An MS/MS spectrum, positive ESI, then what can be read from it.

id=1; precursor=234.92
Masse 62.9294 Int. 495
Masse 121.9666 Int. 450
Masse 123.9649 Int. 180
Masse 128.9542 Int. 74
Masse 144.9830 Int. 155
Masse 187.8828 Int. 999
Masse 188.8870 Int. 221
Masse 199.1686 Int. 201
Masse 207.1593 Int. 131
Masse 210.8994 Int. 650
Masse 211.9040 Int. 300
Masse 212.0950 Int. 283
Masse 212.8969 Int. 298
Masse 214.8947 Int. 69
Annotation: Reads as inorganic or metal-containing ion. Estimated probability 0.80. Eluted at 3.0 min.

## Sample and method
Organism: Homo sapiens
Instrument: Q Exactive
This injection: extract: chloroform/methanol/water (1:3:1); method: pHILIC, Q Exactive, positive mode MS/MS; clinical group: resistant hypertension patients; smoking: ExSmoker; material: urine
Title: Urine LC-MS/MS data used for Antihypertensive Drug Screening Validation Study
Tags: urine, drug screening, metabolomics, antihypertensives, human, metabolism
